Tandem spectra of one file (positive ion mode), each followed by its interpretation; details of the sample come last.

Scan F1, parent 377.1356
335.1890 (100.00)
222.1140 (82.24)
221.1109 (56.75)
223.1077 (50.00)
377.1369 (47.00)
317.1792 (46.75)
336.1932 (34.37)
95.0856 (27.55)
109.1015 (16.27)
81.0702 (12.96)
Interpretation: Ion formula C21H22NaO5+; adduct and structure open. A better scan would help confirm this. tR 4.7 min.

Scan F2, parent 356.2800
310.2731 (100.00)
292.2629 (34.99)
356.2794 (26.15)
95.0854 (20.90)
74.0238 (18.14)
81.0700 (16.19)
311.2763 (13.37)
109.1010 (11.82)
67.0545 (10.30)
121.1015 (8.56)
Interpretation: Likely formula C20H37NO4 ([M+H]+, ion C20H38NO4+). A better scan would help confirm this. Confidence 0.73. tR 4.8 min.

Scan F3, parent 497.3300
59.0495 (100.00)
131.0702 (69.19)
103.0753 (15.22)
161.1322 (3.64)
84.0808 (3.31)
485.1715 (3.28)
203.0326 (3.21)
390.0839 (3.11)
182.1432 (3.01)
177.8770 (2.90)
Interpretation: Fragment formulas: 131.0702 C6H11O3+, 103.0753 C5H11O2+, 59.0495 C3H7O+. Likely formula C24H48O10 ([M+H]+, ion C24H49O10+). Confidence 0.82. tR 4.7 min.
Structure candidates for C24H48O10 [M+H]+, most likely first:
- CC(O)COC(C)COC(C)COC(C)COC(C)COC(C)COC(C)COC(C)C(=O)O (in silico) 18%
- CC(O)COC(C)COC(C)COC(C)C(=O)OC(C)COC(C)COC(C)COC(C)CO 5%
- CC(O)COC(C)COC(C)COC(C)COC(C)COC(C)COC(C)COCCC(=O)O 4%
- something else 73%

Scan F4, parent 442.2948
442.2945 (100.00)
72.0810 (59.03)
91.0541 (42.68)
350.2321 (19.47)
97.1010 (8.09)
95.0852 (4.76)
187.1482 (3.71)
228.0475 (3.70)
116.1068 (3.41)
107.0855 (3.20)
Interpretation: Tentative composition C27H40NO4+. Confidence 0.74. tR 4.6 min.
Structure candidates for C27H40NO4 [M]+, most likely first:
- CC(C)(CC(C)(C)c1ccc(OCCOCC[N+](C)(C)Cc2ccccc2)cc1)C(=O)O (in silico) 12%
- something else 88%

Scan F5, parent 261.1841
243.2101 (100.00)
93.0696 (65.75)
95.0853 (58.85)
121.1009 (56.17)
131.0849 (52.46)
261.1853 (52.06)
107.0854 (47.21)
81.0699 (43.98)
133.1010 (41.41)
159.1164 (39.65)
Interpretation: Fragment formulas: 131.0849 C10H11+, 121.1009 C9H13+, 107.0854 C8H11+, 95.0853 C7H11+, 93.0696 C7H9+, 81.0699 C6H9+. Ion formula C17H25O2+; adduct and structure open. Confidence 1.00. tR 4.8 min.

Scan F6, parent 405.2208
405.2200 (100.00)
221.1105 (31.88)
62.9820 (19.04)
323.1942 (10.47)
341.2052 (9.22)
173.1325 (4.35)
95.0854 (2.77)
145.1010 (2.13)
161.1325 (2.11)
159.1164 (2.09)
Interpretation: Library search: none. No confident formula. Neutral losses: CH2O2 + H2O to 341.2052. By mass alone: 173.1325 C13H17+, 161.1325 C12H17+, 159.1164 C12H15+, 145.1010 C11H13+, 95.0854 C7H11+. tR 4.8 min.

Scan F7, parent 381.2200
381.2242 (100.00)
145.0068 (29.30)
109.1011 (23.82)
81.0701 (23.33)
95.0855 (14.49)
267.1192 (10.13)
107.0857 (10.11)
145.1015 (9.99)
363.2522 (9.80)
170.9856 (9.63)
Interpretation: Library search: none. Candidate ion formulas, none certain: C20H33N2O3S+, score 0.52. Top candidate: [M+H]+ of C20H32N2O3S. Assuming C20H33N2O3S+: peaks explained: 145.0068 C4H5N2O2S+, 109.1011 C8H13+. tR 4.7 min.

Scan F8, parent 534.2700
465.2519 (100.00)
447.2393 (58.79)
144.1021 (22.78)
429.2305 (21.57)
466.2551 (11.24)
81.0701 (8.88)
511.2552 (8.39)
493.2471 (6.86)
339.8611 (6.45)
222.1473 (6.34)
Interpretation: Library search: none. No confident formula. By mass alone: 144.1021 C7H14NO2+, 81.0701 C6H9+. tR 4.7 min.

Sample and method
Organism: Mus musculus
Instrument: Q Exactive
Preparation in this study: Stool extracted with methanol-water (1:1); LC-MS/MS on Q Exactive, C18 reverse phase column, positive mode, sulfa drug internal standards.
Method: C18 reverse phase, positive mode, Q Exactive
Strain: C57BL/6N
Sleep: ad libitum
Extract: methanol-water (1:1)
Material: stool
Treatment: MV
Time: surgery
Latitude and longitude as deposited: 42.06 N, 87.67 W
Project: ONR Primary - Stool
Accession: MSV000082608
